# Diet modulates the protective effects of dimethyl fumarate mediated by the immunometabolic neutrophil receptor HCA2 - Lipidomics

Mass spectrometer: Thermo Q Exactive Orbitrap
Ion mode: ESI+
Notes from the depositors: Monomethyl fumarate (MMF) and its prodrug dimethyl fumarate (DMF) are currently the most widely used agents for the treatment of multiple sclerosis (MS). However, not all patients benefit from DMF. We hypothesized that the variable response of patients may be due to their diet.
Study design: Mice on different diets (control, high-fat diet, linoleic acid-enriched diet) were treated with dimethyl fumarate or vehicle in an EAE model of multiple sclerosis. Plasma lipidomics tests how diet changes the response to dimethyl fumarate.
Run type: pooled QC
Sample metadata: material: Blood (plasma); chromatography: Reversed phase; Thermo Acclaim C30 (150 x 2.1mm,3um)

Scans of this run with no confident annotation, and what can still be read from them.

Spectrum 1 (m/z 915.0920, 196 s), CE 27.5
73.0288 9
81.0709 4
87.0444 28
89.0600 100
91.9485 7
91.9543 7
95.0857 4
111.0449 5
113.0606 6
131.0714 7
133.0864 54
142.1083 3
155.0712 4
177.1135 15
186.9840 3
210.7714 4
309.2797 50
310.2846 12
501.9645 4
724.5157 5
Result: Small ions: 131.0714 C6H11O3+, 89.0600 C4H9O2+, 87.0444 C4H7O2+, 73.0288 C3H5O2+. The spectrum may be mixed.

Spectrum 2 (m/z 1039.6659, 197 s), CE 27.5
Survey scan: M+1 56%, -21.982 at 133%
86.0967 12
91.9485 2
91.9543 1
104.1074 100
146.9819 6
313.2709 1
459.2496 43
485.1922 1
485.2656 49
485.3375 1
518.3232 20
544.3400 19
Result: Small ions: 104.1074 C5H14NO+, 86.0967 C5H12N+.

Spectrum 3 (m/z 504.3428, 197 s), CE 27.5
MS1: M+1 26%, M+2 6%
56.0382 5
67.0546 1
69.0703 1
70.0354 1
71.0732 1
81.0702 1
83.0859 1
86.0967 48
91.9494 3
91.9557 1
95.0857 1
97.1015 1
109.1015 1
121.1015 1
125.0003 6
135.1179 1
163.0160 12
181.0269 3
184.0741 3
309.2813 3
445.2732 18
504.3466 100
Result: Best ion formula, uncertain: C26H51NO6P+. Likely class: Glycerophospholipids.
Annotated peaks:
  m/z 86.0967 C5H12N+
  m/z 125.0003 C2H6O4P+
  m/z 163.0160 C5H8O4P+
  m/z 181.0269 C5H10O5P+
  m/z 184.0741 C5H15NO4P+
  m/z 309.2813 C20H37O2+ (loss of C6H14NO4P)
  m/z 445.2732 C23H42O6P+ (loss of C3H9N)
  m/z 504.3466 precursor

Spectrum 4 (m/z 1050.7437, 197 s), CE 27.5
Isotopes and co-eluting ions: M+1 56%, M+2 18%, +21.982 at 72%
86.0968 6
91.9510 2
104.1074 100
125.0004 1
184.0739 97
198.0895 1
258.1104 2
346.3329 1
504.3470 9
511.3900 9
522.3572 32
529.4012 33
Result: Small ions: 104.1074 C5H14NO+, 86.0968 C5H12N+.

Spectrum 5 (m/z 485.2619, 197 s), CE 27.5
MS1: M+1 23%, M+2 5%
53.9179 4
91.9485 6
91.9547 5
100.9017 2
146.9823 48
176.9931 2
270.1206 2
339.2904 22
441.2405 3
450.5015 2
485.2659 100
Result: C23H43NaO7P+; most likely C23H43O7P as [M+Na]+. No structure assigned. Likely class: Glycerophospholipids.
Ranked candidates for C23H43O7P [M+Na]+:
  CCCCCCCCC=CCCCCCCCC(=O)OCC(O)COP1(=O)OCCO1 (in silico) 0.14
  other 0.86
Annotated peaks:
  m/z 146.9823 C2H5NaO4P+
  m/z 176.9931 C3H7NaO5P+
  m/z 485.2659 precursor

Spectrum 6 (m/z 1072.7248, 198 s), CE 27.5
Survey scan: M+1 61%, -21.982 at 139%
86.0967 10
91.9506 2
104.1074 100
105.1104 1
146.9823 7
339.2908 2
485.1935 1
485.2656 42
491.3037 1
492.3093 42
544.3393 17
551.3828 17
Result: Small ions: 104.1074 C5H14NO+, 86.0967 C5H12N+.

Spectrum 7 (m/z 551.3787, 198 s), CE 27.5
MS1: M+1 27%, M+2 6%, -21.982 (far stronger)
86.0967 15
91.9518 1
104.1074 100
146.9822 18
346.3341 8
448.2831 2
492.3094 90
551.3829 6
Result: Losses from the precursor: C3H9N to 492.3094. Small ions: 104.1074 C5H14NO+, 86.0967 C5H12N+.

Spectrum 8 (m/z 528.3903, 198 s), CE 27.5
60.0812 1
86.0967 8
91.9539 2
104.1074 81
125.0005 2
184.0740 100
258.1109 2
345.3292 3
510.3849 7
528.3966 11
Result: Small ions: 104.1074 C5H14NO+, 86.0967 C5H12N+.

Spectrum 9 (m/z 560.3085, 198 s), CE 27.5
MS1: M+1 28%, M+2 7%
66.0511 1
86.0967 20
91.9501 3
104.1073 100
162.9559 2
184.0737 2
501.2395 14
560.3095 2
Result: Probably LPC 18:1, C26H52NO7P, as [M+K]+.
Annotated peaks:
  m/z 86.0967 C5H12N+
  m/z 104.1073 C5H14NO+
  m/z 501.2395 C23H43KO7P+ (loss of C3H9N)
  m/z 560.3095 precursor

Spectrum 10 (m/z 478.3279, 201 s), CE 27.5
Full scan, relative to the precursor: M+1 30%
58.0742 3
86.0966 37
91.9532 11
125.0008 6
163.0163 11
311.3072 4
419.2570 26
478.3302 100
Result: Probably LPC 16:0, C24H50NO7P, as [M+H-H2O]+. A better scan would help confirm this.
Annotated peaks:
  m/z 86.0966 C5H12N+
  m/z 125.0008 C2H6O4P+
  m/z 163.0163 C5H8O4P+
  m/z 419.2570 C21H40O6P+ (loss of C3H9N)
  m/z 478.3302 precursor

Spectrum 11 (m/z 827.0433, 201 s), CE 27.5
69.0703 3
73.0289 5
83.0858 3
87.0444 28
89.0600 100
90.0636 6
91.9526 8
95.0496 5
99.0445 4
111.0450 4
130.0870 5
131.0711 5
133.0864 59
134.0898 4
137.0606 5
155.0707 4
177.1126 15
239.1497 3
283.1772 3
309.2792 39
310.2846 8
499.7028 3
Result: Small ions: 89.0600 C4H9O2+, 87.0444 C4H7O2+, 73.0289 C3H5O2+. The spectrum may be mixed.

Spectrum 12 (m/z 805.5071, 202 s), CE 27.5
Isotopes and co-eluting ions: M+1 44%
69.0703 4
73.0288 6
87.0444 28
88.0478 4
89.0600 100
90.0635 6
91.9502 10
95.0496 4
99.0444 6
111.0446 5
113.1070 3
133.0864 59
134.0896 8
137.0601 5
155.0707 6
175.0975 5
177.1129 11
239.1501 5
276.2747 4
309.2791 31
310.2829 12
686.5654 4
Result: Small ions: 89.0600 C4H9O2+, 87.0444 C4H7O2+, 73.0288 C3H5O2+.

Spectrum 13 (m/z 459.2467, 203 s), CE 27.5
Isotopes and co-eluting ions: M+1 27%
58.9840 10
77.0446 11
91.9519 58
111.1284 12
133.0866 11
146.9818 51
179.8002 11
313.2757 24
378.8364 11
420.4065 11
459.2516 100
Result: Best ion formula, uncertain: C21H41NaO7P+. This ion alone may not settle the call.

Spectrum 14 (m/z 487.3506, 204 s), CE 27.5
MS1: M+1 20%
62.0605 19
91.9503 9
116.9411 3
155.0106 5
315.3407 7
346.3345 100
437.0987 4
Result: Losses from the precursor: C2H8NO4P to 346.3345. Small ions: 62.0605 C2H8NO+.

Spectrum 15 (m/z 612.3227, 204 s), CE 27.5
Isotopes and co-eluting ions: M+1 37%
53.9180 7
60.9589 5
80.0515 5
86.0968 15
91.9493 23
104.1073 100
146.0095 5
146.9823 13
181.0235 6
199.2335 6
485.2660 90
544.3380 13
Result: Small ions: 104.1073 C5H14NO+, 86.0968 C5H12N+.

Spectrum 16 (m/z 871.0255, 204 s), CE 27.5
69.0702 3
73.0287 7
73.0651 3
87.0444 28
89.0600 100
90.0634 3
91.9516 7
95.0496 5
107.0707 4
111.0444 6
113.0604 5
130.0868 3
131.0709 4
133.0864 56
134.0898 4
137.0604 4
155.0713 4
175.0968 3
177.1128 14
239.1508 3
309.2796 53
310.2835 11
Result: Small ions: 89.0600 C4H9O2+, 87.0444 C4H7O2+, 73.0287 C3H5O2+. The spectrum may be mixed.

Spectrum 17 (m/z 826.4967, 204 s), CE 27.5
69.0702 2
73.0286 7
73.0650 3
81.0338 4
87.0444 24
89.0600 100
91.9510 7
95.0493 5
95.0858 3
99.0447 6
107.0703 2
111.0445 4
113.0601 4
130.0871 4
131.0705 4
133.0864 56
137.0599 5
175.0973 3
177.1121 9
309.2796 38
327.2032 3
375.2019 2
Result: Small ions: 89.0600 C4H9O2+, 87.0444 C4H7O2+, 73.0286 C3H5O2+. The spectrum may be mixed.

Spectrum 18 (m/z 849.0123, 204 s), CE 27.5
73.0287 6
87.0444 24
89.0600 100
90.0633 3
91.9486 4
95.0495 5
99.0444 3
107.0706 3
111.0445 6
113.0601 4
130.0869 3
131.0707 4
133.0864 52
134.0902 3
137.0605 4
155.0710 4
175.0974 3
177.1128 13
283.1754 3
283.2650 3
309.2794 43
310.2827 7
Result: Small ions: 89.0600 C4H9O2+, 87.0444 C4H7O2+, 73.0287 C3H5O2+. The spectrum may be mixed.

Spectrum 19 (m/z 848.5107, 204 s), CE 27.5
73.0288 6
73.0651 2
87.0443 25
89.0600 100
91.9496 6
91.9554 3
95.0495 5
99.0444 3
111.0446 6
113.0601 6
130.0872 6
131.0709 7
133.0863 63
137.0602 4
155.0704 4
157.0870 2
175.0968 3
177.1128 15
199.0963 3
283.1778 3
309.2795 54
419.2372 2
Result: Small ions: 89.0600 C4H9O2+, 87.0443 C4H7O2+, 73.0288 C3H5O2+. The spectrum may be mixed.

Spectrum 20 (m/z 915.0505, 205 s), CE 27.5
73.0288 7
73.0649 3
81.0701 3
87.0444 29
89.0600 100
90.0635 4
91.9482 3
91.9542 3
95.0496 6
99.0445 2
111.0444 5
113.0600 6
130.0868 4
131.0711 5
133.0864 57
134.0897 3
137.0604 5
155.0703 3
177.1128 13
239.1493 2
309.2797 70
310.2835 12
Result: Small ions: 89.0600 C4H9O2+, 87.0444 C4H7O2+, 73.0288 C3H5O2+. The spectrum may be mixed.

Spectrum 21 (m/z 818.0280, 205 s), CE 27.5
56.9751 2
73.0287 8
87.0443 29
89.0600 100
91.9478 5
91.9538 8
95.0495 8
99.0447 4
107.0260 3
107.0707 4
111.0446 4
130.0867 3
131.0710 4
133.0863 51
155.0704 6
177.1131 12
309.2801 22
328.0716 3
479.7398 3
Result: Small ions: 89.0600 C4H9O2+, 87.0443 C4H7O2+, 73.0287 C3H5O2+. The spectrum may be mixed.

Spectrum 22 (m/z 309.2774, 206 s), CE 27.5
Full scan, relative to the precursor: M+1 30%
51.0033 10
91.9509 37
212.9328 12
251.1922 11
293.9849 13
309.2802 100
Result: The ion is C20H37O2+. A better scan would help confirm this.
